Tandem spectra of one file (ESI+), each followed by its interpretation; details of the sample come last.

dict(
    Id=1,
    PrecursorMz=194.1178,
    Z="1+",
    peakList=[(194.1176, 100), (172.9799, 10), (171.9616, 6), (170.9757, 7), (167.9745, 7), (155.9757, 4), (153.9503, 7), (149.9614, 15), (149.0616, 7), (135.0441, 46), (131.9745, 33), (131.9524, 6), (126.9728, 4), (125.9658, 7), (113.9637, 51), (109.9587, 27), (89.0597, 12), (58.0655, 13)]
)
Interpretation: Best ion formula, uncertain: C11H16NO2+. It comes off at 3.8 min.

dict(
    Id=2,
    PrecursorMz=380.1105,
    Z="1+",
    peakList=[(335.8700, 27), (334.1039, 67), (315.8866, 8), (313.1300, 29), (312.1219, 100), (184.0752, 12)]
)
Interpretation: Likely formula C19H19NO6 ([M+Na]+, ion C19H19NNaO6+). Another ion of the same compound would help confirm this. Confidence 0.81. It comes off at 3.6 min.
Peaks:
  m/z 184.0752 C12H10NO+ (loss of C7H9NaO5)
  m/z 313.1300 C18H19NO4+•
  m/z 334.1039 C18H17NNaO4+ (loss of CH2O2)

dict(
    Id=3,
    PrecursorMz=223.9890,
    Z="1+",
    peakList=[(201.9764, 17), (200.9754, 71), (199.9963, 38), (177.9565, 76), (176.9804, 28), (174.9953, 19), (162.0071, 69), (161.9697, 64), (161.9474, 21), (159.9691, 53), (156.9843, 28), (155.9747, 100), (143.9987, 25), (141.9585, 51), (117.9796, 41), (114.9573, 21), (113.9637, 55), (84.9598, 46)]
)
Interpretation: Reads as inorganic or metal-containing ion. This scan alone may not settle the call. Confidence 0.69. It comes off at 3.9 min.

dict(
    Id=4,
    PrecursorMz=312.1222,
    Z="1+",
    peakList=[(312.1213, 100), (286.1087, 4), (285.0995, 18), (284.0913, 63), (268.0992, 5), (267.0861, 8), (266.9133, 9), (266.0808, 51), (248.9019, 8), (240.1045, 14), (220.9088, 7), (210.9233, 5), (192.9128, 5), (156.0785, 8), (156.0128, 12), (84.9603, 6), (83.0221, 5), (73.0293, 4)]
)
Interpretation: Likely formula C18H17NO4 ([M+H]+, ion C18H18NO4+). This scan alone may not settle the call. Confidence 0.87. It comes off at 3.7 min.
Peaks:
  m/z 73.0293 C3H5O2+
  m/z 266.0808 C16H12NO3+ (loss of C2H6O)
  m/z 284.0913 C16H14NO4+ (loss of C2H4)
  m/z 285.0995 C16H15NO4+•
  m/z 286.1087 C16H16NO4+ (loss of C2H2)
  m/z 312.1213 precursor

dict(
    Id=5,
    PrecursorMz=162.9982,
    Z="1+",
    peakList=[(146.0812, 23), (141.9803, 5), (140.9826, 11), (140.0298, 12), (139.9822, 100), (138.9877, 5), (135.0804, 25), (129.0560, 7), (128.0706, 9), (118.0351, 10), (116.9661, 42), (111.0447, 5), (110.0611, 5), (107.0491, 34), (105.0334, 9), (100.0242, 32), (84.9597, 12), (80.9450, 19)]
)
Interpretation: Reads as inorganic or metal-containing ion. This scan alone may not settle the call. Confidence 0.78. It comes off at 3.7 min.

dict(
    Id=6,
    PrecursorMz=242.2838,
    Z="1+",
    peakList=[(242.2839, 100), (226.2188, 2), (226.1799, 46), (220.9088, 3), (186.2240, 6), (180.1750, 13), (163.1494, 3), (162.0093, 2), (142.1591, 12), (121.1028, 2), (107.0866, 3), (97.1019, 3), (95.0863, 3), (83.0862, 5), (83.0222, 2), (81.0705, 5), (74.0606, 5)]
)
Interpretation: The ion is C16H36N+. This scan alone may not settle the call. It comes off at 3.6 min.

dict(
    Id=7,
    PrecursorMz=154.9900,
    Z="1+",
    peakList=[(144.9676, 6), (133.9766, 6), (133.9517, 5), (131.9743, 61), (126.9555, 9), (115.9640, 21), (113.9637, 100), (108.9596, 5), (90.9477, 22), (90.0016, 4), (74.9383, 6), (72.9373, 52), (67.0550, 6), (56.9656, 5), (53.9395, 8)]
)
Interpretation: Reads as inorganic or metal-containing ion. Confidence 0.80. It comes off at 3.9 min.

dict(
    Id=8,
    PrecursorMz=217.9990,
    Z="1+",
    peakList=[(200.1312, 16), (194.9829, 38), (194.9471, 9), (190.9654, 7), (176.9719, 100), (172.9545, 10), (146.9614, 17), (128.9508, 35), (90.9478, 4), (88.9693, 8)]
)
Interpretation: Reads as inorganic or metal-containing ion. Confidence 0.80. It comes off at 4.0 min.

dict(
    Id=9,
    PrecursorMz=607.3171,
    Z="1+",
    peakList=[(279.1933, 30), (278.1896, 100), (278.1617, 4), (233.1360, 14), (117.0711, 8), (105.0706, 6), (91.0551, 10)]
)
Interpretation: No formula scored well. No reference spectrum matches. It comes off at 3.6 min.

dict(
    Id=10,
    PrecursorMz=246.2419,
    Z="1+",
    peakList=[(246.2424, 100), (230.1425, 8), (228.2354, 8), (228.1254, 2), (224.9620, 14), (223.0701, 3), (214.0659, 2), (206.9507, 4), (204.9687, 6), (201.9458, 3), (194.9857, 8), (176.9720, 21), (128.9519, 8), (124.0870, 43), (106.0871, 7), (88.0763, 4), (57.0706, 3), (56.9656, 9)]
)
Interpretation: Best ion formula, uncertain: C14H32NO2+. This scan alone may not settle the call. It comes off at 3.7 min.

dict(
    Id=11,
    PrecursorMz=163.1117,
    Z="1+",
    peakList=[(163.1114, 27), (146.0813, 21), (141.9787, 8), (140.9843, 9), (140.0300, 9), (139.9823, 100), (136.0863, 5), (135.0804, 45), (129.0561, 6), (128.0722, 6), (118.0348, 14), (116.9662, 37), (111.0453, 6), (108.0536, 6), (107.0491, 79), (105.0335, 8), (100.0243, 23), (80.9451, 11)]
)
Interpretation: Best ion formula, uncertain: C11H15O+. Possibly formed in the source. Much of the strong signal is not assigned to this ion. It comes off at 3.7 min.

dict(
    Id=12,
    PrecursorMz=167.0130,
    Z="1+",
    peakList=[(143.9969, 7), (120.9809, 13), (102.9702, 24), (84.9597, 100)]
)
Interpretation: Reads as inorganic or metal-containing ion. Confidence 0.80. It comes off at 3.9 min.

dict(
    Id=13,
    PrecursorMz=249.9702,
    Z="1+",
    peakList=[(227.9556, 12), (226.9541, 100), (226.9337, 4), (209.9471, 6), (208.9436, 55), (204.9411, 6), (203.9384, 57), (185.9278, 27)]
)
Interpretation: Reads as inorganic or metal-containing ion. Confidence 0.80. It comes off at 3.6 min.

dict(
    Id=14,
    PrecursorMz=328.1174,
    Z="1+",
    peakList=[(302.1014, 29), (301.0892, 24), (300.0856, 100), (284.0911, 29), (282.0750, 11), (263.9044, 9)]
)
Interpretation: Losses from the precursor: C2H4 to 300.0856, C2H6O to 282.0750. Candidate ion formulas, none certain: C18H18NO5+ (score 0.82, explains 66%). The first would be C18H17NO5 as [M+H]+. Assuming C18H18NO5+: fragments: 302.1014 C16H16NO5+, 300.0856 C16H14NO5+, 284.0911 C16H14NO4+, 282.0750 C16H12NO4+. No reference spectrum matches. It comes off at 3.7 min.

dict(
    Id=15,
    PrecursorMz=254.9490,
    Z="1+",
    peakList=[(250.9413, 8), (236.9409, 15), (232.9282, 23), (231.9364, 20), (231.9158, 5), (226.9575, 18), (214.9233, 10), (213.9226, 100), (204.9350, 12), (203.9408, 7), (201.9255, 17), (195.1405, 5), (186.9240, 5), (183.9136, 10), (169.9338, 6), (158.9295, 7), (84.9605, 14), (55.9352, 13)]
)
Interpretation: Reads as inorganic or metal-containing ion. Confidence 0.80. It comes off at 3.6 min.

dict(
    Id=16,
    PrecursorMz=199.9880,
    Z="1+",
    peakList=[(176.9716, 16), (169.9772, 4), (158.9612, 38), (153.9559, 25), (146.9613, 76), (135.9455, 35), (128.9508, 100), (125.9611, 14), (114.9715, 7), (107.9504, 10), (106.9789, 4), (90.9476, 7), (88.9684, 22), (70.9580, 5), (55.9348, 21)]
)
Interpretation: Reads as inorganic or metal-containing ion. Confidence 0.80. It comes off at 3.7 min.

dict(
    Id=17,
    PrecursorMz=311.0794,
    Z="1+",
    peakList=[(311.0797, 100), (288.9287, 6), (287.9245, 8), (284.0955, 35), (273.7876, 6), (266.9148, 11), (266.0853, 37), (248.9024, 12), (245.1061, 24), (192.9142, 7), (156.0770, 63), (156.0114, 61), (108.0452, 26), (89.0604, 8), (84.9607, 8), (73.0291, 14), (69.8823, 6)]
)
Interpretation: Tentatively Sulfadimethoxine, COc1cc(NS(=O)(=O)c2ccc(N)cc2)nc(OC)n1 (C12H14N4O4S, [M+H]+). Class: Benzene and substituted derivatives. Confidence 0.68. It comes off at 3.7 min.
Possible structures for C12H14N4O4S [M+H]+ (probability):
  68% Sulfadimethoxine, COc1cc(NS(=O)(=O)c2ccc(N)cc2)nc(OC)n1
  19% sulphamoprine, COc1cc(OC)nc(NS(=O)(=O)c2ccc(N)cc2)n1
  7% Sulfadoxine, COc1ncnc(NS(=O)(=O)c2ccc(N)cc2)c1OC
  6% other
Peaks:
  m/z 73.0291 C3H5O2+
  m/z 89.0604 C4H9O2+
  m/z 108.0452 C6H6NO+
  m/z 156.0114 C6H6NO2S+ (loss of C6H9N3O2)
  m/z 156.0770 C6H10N3O2+ (loss of C6H5NO2S)
  m/z 311.0797 precursor

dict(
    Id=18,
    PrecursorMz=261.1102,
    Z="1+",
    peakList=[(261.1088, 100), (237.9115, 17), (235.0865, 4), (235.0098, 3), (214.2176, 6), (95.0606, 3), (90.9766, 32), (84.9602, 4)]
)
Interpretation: Reads as inorganic or metal-containing ion. This scan alone may not settle the call. Confidence 0.74. It comes off at 3.6 min.

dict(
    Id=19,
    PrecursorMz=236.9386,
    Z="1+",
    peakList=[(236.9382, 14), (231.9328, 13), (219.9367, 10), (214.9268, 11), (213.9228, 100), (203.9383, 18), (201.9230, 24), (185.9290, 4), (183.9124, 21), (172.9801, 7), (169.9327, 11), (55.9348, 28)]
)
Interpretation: Reads as inorganic or metal-containing ion. Confidence 0.80. It comes off at 3.9 min.

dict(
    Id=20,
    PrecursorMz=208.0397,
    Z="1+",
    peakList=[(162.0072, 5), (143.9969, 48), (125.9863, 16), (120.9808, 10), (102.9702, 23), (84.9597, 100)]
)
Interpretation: Probably not a sample metabolite as such: calcium adduct ion, CaC7H10N3O2+. Confidence 0.80. It comes off at 3.9 min.

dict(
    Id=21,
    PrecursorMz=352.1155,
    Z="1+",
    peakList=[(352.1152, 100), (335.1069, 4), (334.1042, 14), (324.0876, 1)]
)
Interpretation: Likely formula C18H19NO5 ([M+Na]+, ion C18H19NNaO5+). Confidence 0.74. It comes off at 3.6 min.
Peaks:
  m/z 334.1042 C18H17NNaO4+ (loss of H2O)
  m/z 352.1152 precursor

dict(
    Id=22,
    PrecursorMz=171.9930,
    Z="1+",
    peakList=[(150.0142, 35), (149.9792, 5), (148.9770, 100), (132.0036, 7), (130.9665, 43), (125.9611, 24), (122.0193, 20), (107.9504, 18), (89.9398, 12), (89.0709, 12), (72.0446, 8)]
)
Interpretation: Reads as inorganic or metal-containing ion. Confidence 0.80. It comes off at 3.6 min.

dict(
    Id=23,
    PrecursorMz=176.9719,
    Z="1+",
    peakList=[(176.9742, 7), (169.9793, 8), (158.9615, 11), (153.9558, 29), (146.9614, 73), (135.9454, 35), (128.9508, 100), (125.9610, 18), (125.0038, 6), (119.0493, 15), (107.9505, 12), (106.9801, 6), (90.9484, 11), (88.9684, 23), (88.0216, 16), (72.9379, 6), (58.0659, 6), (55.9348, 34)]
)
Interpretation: Reads as inorganic or metal-containing ion. Confidence 0.80. It comes off at 3.7 min.

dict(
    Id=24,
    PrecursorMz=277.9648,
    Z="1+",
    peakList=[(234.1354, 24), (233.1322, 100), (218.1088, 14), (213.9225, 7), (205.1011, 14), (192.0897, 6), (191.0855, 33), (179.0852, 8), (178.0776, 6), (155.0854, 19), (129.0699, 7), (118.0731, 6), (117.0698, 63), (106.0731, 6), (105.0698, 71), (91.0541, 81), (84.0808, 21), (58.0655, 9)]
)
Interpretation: Reads as inorganic or metal-containing ion. This scan alone may not settle the call. Confidence 0.78. It comes off at 3.6 min.

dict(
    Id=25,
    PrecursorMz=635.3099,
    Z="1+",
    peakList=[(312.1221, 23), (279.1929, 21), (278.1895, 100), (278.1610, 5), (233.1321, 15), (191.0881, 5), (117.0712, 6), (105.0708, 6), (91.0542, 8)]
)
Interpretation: No formula scored well. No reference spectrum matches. It comes off at 3.6 min.

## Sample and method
Mass spectrometer: Q Exactive
Preparation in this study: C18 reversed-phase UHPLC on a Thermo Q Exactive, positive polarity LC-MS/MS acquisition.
Run details: method: C18 RP-UHPLC, positive mode, Q Exactive; run type: standard
Title: ONR HumanStudy
Tags: Sleep
Accession: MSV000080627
